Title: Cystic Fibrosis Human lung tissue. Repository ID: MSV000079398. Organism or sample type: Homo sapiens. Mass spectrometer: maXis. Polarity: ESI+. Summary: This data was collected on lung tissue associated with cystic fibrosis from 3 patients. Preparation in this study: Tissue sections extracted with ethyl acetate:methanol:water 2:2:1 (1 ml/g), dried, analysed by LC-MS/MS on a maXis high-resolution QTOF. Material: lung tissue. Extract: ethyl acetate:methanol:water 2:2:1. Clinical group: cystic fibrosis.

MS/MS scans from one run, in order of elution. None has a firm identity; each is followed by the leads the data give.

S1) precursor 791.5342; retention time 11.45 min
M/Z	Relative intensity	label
146.983	179
149.131	60	C11H17+
184.073	999
185.077	131
311.256	84	C19H35O3+
337.268	97
339.284	72
393.294	60
540.478	146	C36H62NO2+
605.546	202
606.550	122
664.473	63
723.532	76
724.556	74
735.526	103	C43H76O7P+ loss of CN2O
788.619	119
788.672	184
789.613	148
-> A weak lead: PC 36:8, C44H72NO8P, [M+NH4]+. Confidence 0.58.

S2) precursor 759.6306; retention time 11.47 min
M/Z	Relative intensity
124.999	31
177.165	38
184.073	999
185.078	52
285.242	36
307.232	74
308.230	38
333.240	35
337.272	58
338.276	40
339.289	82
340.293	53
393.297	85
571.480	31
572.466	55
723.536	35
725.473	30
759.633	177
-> C43H88N2O6P+; most likely C43H87N2O6P as [M+H]+. No structure assigned. Confidence 0.74.

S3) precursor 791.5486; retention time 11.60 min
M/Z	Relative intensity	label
107.085	21
109.101	19
120.965	19
123.119	23
133.102	21
184.073	243
335.260	41	C21H35O3+
337.273	999
338.275	349
339.284	82
340.290	26
359.256	31
363.287	20
457.232	80
605.549	28
787.658	25
788.633	30
789.463	37
-> Ion formula probably C44H81NaO8P+. Another ion of the same compound would help confirm this. Confidence 0.57.

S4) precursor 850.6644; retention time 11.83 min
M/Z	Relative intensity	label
125.000	49
146.983	52
184.073	999
185.077	72
575.503	342	C37H67O4+
576.505	112
586.513	37
807.990	46
846.512	38
847.521	36
848.642	120
850.662	100	precursor
-> C50H93NO7P+; most likely C50H92NO7P as [M+H]+. No structure assigned. Confidence 0.72.

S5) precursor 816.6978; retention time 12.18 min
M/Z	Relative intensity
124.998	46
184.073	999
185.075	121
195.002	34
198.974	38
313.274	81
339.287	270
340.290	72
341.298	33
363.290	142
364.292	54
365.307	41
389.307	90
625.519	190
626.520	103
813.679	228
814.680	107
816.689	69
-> Ion formula probably C47H96N2O6P+. The selected precursor is its M+1 isotope peak. Confidence 0.52.

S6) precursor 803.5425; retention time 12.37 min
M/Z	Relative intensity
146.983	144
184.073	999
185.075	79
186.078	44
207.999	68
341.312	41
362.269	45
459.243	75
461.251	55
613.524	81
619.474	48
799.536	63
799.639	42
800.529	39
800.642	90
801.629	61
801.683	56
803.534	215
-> Lipid PC 38:8 (C46H76NO8P, [M+H]+); chains and positions are not fixed. The selected precursor is its M+1 isotope peak. Confidence 0.92.

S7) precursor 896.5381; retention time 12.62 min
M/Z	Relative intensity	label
163.114	70
165.090	355
166.092	86
177.095	89
184.074	77
205.122	65
219.143	93
247.166	50	C14H24NaO2+
275.200	46
373.298	71
401.345	53	C27H45O2+
429.371	999
430.375	493
431.380	136
432.373	57
452.487	114	C30H62NO+
828.550	70
896.547	108	precursor
-> Ion formula probably C49H80NNaO10P+. Another ion of the same compound would help confirm this. Confidence 0.66.

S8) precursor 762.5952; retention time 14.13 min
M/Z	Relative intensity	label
120.965	74
146.983	85
164.008	253
184.073	999
185.073	76
313.275	53	C19H37O3+
542.487	120
575.500	56
577.514	77	C37H69O4+ loss of C5H16NO4P
601.519	63	C39H69O4+ loss of C3H16NO4P
625.515	110
725.559	127
726.555	109
740.513	72
758.545	65
760.484	82
760.589	87
762.596	237	precursor
-> Probably PC 34:0, C42H84NO8P, as [M+H]+. Confidence 0.89.

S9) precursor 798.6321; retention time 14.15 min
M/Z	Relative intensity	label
146.980	122
167.980	61
176.989	46
184.072	999
185.075	133
195.002	59
621.476	55
725.554	97	C42H78O7P+ loss of C4H11N
726.556	59
782.572	154
783.570	127
784.567	50
788.612	95
789.614	59
794.500	95
795.528	56
796.587	49
798.635	115	precursor
-> C46H89NO7P+; most likely C46H88NO7P as [M+H]+. No structure assigned. Class: Glycerophospholipids. Confidence 0.74.

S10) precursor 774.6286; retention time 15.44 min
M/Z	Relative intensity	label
120.962	48
146.979	87
164.010	48	C4H7NO4P+
184.074	999
185.074	84
186.081	54
387.289	54	C25H39O3+
388.294	34
730.505	34
770.552	62
771.575	38
772.518	155
772.611	148
774.624	88
-> A weak lead: PC O-36:1, C44H88NO7P, [M+H]+. A better scan would help confirm this. Confidence 0.65.

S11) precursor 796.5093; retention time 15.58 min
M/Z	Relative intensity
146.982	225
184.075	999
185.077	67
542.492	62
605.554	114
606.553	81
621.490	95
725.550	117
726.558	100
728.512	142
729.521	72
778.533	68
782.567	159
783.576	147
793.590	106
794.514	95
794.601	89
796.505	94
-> Ion formula probably C41H76NNaO10P+. Another ion of the same compound would help confirm this. Confidence 0.74.

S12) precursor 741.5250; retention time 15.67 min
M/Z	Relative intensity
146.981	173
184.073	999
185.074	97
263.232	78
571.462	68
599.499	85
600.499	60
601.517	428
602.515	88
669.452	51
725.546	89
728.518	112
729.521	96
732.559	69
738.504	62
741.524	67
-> Ion formula probably C41H75NO8P+. The selected precursor is its M+1 isotope peak. Confidence 0.67.

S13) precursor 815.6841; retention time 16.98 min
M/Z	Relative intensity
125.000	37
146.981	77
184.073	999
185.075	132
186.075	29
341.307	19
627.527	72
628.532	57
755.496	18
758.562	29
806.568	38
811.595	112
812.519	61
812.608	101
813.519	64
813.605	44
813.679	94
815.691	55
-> A weak lead: SM 42:2;O2, C47H93N2O6P, [M+H]+. The selected precursor is its M+2 isotope peak. Confidence 0.56.
